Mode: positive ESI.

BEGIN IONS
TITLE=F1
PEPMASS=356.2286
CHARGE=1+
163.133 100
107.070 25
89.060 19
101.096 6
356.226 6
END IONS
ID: Tentative composition C15H34NO8+. RT 2.2 min.
Fragment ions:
- 89.060 C4H9O2+
- 101.096 C6H13O+
- 107.070 C4H11O3+
- 163.133 C8H19O3+ loss of C7H15NO5
- 356.226 C15H34NO8+ (precursor)

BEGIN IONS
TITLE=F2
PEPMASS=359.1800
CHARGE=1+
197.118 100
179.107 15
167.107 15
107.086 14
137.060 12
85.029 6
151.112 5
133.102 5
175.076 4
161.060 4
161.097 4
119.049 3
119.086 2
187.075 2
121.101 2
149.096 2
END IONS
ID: Low-mass fragments fit 167.107 C10H15O2+, 151.112 C10H15O+, 133.102 C10H13+, 107.086 C8H11+, 85.029 C4H5O2+. No confident formula. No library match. RT 2.2 min.

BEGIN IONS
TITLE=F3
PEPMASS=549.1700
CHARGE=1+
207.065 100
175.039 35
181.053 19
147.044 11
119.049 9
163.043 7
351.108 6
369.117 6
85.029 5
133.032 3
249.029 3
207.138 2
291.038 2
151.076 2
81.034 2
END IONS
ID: Tentative formulas, best first: C29H29N2O7S+ (95% of fragment height). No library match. RT 2.2 min.

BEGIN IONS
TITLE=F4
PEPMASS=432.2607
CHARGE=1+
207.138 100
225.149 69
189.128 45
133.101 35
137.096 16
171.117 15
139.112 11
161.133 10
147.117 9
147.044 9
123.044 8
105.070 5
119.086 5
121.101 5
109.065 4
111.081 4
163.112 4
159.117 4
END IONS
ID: Tentative formulas, best first: C21H38NO8+ (100% of fragment height). The first would be C21H34O8 as [M+NH4]+. Under C21H38NO8+: fragments: 225.149 C13H21O3+, 207.138 C13H19O2+, 189.128 C13H17O+, 171.117 C13H15+, 161.133 C12H17+, 147.117 C11H15+, 147.044 C9H7O2+, 139.112 C9H15O+, 137.096 C9H13O+, 133.101 C10H13+, 123.044 C7H7O2+, 121.101 C9H13+, 119.086 C9H11+, 111.081 C7H11O+, 109.065 C7H9O+, 105.070 C8H9+. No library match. RT 2.3 min.

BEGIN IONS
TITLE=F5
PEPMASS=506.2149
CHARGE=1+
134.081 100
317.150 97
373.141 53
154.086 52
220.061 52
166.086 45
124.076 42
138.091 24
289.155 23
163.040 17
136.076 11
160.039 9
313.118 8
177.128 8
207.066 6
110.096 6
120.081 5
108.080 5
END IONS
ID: Low-mass fragments fit 154.086 C8H12NO2+, 138.091 C8H12NO+, 136.076 C8H10NO+, 134.081 C5H12NO3+, 124.076 C7H10NO+, 120.081 C8H10N+, 110.096 C7H12N+, 108.080 C7H10N+. No confident formula. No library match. RT 2.3 min.

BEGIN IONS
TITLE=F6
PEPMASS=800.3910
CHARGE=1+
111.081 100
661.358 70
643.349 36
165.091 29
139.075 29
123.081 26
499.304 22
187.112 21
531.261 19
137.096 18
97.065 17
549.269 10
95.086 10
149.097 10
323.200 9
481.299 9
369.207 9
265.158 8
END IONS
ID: Low-mass fragments fit 149.097 C10H13O+, 137.096 C9H13O+, 123.081 C8H11O+, 111.081 C7H11O+, 97.065 C6H9O+, 95.086 C7H11+. No confident formula. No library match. RT 2.3 min.

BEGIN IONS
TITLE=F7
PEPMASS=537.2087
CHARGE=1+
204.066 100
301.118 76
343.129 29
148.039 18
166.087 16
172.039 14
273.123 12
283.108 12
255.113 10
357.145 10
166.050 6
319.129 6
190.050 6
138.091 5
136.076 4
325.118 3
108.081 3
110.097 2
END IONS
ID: Likely formula C25H32N2O11 ([M+H]+, ion C25H33N2O11+). RT 2.3 min.
Fragment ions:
- 136.076 C8H10NO+
- 138.091 C8H12NO+
- 148.039 C8H6NO2+
- 166.050 C8H8NO3+
- 166.087 C9H12NO2+
- 172.039 C10H6NO2+
- 190.050 C10H8NO3+
- 204.066 C11H10NO3+
- 255.113 C15H15N2O2+
- 273.123 C15H17N2O3+
- 283.108 C16H15N2O3+
- 301.118 C16H17N2O4+
- 319.129 C16H19N2O5+
- 343.129 C18H19N2O5+ loss of C7H14O6
- 357.145 C19H21N2O5+ loss of C6H12O6

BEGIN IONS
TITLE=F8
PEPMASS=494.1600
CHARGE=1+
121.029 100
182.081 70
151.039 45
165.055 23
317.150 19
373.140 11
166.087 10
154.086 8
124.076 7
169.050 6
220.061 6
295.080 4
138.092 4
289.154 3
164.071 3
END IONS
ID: Low-mass fragments fit 166.087 C9H12NO2+, 154.086 C8H12NO2+, 124.076 C7H10NO+. Tentative formulas, best first: C22H28N3O8S+ (100% of fragment height). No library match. RT 2.3 min.

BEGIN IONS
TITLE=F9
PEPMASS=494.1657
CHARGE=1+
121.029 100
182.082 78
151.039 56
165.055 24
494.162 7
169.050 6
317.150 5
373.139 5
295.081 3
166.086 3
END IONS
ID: Tentative formulas, best first: C23H28NO11+ (90% of fragment height). The first would be C23H24O11 as [M+NH4]+. Under C23H28NO11+: peaks explained: 182.082 C9H12NO3+, 169.050 C8H9O4+, 165.055 C9H9O3+, 151.039 C8H7O3+, 121.029 C7H5O2+. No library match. RT 2.3 min.

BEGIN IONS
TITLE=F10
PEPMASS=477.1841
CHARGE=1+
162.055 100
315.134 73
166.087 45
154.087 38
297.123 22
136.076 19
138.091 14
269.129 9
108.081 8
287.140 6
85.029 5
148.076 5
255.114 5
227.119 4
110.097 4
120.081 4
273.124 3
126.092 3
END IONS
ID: Low-mass fragments fit 166.087 C9H12NO2+, 154.087 C8H12NO2+, 138.091 C8H12NO+, 136.076 C8H10NO+, 108.081 C7H10N+, 85.029 C4H5O2+. Possible markers: 136.076 (tyrosine immonium). Tentative formulas, best first: C18H29N4O11+ (100% of fragment height). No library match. RT 2.3 min.

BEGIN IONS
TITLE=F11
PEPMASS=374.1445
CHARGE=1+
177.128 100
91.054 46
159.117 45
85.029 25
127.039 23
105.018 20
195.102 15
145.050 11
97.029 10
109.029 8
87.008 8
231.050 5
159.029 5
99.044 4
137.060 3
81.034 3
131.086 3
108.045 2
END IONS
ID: [M+NH4]+ of C16H20O9; a weak lead is O=C(O)CC(=O)OCC1OC(OCc2ccccc2)C(O)C(O)C1O or something close to it. RT 2.3 min.
Fragment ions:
- 85.029 C4H5O2+
- 87.008 C3H3O3+
- 91.054 C7H7+
- 97.029 C5H5O2+
- 99.044 C5H7O2+
- 105.018 C3H5O4+
- 109.029 C6H5O2+
- 127.039 C6H7O3+
- 145.050 C6H9O4+
- 159.029 C6H7O5+
- 159.117 C12H15+
- 177.128 C12H17O+ loss of C4H7NO8
- 195.102 C11H15O3+ loss of C5H9NO6
- 231.050 C9H11O7+ loss of C7H13NO2
Chance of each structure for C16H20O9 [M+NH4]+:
- O=C(O)CC(=O)OCC1OC(OCc2ccccc2)C(O)C(O)C1O 0.64
- something else 0.36

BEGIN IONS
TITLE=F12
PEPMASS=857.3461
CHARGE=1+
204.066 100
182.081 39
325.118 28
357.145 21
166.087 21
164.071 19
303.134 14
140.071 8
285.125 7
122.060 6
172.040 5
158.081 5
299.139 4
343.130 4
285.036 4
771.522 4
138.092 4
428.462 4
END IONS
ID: Likely formula C41H52N4O16 ([M+H]+, ion C41H53N4O16+). RT 2.4 min.
Fragment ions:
- 122.060 C7H8NO+
- 140.071 C7H10NO2+
- 158.081 C7H12NO3+
- 164.071 C9H10NO2+
- 166.087 C9H12NO2+
- 172.040 C10H6NO2+
- 182.081 C9H12NO3+
- 204.066 C11H10NO3+
- 285.036 C10H9N2O8+
- 285.125 C16H17N2O3+
- 299.139 C17H19N2O3+
- 303.134 C16H19N2O4+
- 325.118 C18H17N2O4+
- 343.130 C18H19N2O5+
- 357.145 C19H21N2O5+

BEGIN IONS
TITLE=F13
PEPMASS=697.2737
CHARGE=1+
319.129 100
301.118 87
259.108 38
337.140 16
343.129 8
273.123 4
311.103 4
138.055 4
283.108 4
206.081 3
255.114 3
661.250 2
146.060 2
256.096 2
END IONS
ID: Tentative formulas, best first: C37H42N2NaO10+ (94% of fragment height). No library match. RT 2.4 min.

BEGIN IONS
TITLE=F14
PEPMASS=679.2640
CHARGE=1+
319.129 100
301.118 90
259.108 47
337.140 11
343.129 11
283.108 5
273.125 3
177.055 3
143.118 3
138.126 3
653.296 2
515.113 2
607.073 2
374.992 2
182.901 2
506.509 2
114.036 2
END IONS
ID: Tentative formulas, best first: C37H40N2NaO9+ (79% of fragment height). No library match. RT 2.4 min.

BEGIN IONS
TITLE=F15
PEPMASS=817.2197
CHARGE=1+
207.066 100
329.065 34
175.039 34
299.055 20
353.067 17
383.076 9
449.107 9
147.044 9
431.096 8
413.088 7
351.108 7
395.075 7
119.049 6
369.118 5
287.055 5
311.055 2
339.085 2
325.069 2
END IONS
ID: [M+H]+ of C38H40O20; a weak lead is 7-O-(6-sinapoylglucosyl)isoorientin, COc1cc(C=CC(=O)OCC2OC(Oc3cc4oc(-c5ccc(O)c(O)c5)cc(=O)c4c(O)c3C3OC(CO)C(O)C(O)C3O)C(O)C(O)C2O)cc(OC)c1O or something close to it. RT 2.4 min.
Fragment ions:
- 119.049 C8H7O+
- 147.044 C9H7O2+
- 175.039 C10H7O3+
- 207.066 C11H11O4+
- 287.055 C15H11O6+
- 299.055 C16H11O6+
- 329.065 C17H13O7+
- 351.108 C17H19O8+
- 353.067 C19H13O7+
- 369.118 C17H21O9+
- 383.076 C20H15O8+
- 413.088 C21H17O9+
- 431.096 C21H19O10+
- 449.107 C21H21O11+
Chance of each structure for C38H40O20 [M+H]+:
- 7-O-(6-sinapoylglucosyl)isoorientin, COc1cc(C=CC(=O)OCC2OC(Oc3cc4oc(-c5ccc(O)c(O)c5)cc(=O)c4c(O)c3C3OC(CO)C(O)C(O)C3O)C(O)C(O)C2O)cc(OC)c1O 0.27
- something else 0.73

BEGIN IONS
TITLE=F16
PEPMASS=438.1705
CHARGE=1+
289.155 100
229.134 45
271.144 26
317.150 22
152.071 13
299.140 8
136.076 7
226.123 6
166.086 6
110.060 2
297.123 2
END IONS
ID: Low-mass fragments fit 152.071 C8H10NO2+, 136.076 C8H10NO+. Tentative formulas, best first: C20H28N3O6S+ (87% of fragment height). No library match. RT 2.4 min.

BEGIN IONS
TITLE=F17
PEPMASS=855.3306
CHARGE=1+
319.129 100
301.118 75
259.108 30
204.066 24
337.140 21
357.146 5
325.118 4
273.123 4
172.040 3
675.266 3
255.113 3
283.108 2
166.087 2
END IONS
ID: Tentative composition C41H51N4O16+. RT 2.4 min.
Fragment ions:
- 204.066 C11H10NO3+
- 259.108 C14H15N2O3+
- 273.123 C15H17N2O3+
- 301.118 C16H17N2O4+
- 319.129 C16H19N2O5+
- 325.118 C18H17N2O4+
- 337.140 C16H21N2O6+

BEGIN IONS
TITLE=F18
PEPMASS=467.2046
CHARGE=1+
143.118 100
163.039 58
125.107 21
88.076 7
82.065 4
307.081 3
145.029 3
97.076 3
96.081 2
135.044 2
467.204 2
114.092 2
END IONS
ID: Tentative composition C22H31N2O9+. RT 2.4 min.
Fragment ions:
- 88.076 C4H10NO+
- 125.107 C7H13N2+
- 143.118 C7H15N2O+
- 163.039 C9H7O3+
- 467.204 C22H31N2O9+ (precursor)

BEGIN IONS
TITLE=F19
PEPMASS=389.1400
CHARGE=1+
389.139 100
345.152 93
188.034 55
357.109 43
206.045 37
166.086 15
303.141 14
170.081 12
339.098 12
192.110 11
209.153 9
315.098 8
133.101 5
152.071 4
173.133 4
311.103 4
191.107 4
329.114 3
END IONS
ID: Low-mass fragments fit 170.081 C8H12NO3+, 133.101 C10H13+. No confident formula. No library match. RT 2.4 min.

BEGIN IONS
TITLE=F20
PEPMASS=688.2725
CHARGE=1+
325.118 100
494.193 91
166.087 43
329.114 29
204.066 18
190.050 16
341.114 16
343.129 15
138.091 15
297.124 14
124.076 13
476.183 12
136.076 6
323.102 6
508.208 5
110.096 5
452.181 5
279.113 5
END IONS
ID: Likely formula C33H41N3O13 ([M+H]+, ion C33H42N3O13+). RT 2.5 min.
Fragment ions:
- 110.096 C7H12N+
- 124.076 C7H10NO+
- 136.076 C8H10NO+
- 138.091 C8H12NO+
- 166.087 C9H12NO2+
- 190.050 C10H8NO3+
- 204.066 C11H10NO3+
- 279.113 C17H15N2O2+
- 297.124 C17H17N2O3+
- 323.102 C18H15N2O4+
- 325.118 C18H17N2O4+
- 329.114 C17H17N2O5+
- 341.114 C18H17N2O5+
- 343.129 C18H19N2O5+
- 452.181 C24H26N3O6+
- 476.183 C26H26N3O6+
- 494.193 C26H28N3O7+ loss of C7H14O6
- 508.208 C27H30N3O7+ loss of C6H12O6

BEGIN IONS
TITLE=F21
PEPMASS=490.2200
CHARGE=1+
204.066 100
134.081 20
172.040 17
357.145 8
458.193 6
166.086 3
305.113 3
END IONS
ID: Low-mass fragments fit 134.081 C5H12NO3+. Tentative formulas, best first: C24H32N3O8+ (100% of fragment height). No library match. RT 2.5 min.

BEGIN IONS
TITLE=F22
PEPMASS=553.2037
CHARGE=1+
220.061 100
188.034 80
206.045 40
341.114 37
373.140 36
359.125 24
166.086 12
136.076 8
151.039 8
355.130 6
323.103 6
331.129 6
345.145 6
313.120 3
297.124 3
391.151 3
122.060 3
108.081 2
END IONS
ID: Mass differences fit C6H12O6 to 373.140. Tentative formulas, best first: C25H33N2O12+ (97% of fragment height). Under C25H33N2O12+: fragments: 373.140 C19H21N2O6+, 359.125 C18H19N2O6+, 355.130 C19H19N2O5+, 345.145 C18H21N2O5+, 341.114 C18H17N2O5+, 331.129 C17H19N2O5+, 220.061 C11H10NO4+, 206.045 C10H8NO4+, 188.034 C10H6NO3+, 166.086 C9H12NO2+, 151.039 C8H7O3+, 136.076 C8H10NO+. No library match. RT 2.5 min.

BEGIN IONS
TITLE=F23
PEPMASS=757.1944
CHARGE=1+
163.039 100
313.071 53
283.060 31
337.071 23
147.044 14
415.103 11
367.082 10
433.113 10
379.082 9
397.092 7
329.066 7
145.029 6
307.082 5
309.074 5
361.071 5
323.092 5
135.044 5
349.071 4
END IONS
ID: [M+H]+ of C36H36O18; a weak lead is O=C(C=Cc1ccc(O)c(O)c1)OCC1OC(OC2C(c3c(O)cc4oc(-c5ccc(O)cc5)cc(=O)c4c3O)OC(CO)C(O)C2O)C(O)C(O)C1O or something close to it. RT 2.5 min.
Fragment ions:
- 135.044 C8H7O2+
- 145.029 C9H5O2+
- 147.044 C9H7O2+
- 163.039 C9H7O3+
- 283.060 C16H11O5+
- 307.082 C15H15O7+
- 313.071 C17H13O6+
- 323.092 C19H15O5+
- 329.066 C17H13O7+
- 337.071 C19H13O6+
- 349.071 C20H13O6+
- 361.071 C21H13O6+
- 367.082 C20H15O7+
- 379.082 C21H15O7+
- 397.092 C21H17O8+
- 415.103 C21H19O9+
- 433.113 C21H21O10+
Chance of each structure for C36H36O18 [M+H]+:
- O=C(C=Cc1ccc(O)c(O)c1)OCC1OC(OC2C(c3c(O)cc4oc(-c5ccc(O)cc5)cc(=O)c4c3O)OC(CO)C(O)C2O)C(O)C(O)C1O 0.23
- Isovitexin 7-O-(6'''-caffeoyl)-glucopyranoside, O=C(C=Cc1ccc(O)c(O)c1)OCC1OC(Oc2cc3oc(-c4ccc(O)cc4)cc(=O)c3c(O)c2C2OC(CO)C(O)C(O)C2O)C(O)C(O)C1O 0.08
- something else 0.69

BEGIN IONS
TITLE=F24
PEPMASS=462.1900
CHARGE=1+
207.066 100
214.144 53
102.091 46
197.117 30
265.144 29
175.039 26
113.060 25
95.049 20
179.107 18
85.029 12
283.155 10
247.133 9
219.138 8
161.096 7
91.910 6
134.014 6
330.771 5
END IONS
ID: Low-mass fragments fit 113.060 C6H9O2+, 102.091 C5H12NO+, 95.049 C6H7O+, 85.029 C4H5O2+. Tentative formulas, best first: C20H33NO9P+ (91% of fragment height); C25H29NNaO6+ (91% of fragment height). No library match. RT 2.5 min.

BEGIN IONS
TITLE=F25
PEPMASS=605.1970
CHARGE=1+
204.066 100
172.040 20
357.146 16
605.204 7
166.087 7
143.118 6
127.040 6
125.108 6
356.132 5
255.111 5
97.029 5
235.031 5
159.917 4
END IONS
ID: Low-mass fragments fit 166.087 C9H12NO2+, 143.118 C7H15N2O+, 127.040 C6H7O3+, 125.108 C7H13N2+. Tentative formulas, best first: C26H34N2NaO13+ (95% of fragment height). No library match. RT 2.5 min.

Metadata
Source: Cucumis melo
Instrument: Q Exactive
Study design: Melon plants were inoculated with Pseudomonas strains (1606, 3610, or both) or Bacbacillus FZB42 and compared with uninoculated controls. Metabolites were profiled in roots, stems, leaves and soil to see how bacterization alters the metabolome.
This injection: material: leaf 5; treatment: Pseudomonas 1606 and 3610 together
Dataset: bacterized plants
Keywords: Bacterized plants
MassIVE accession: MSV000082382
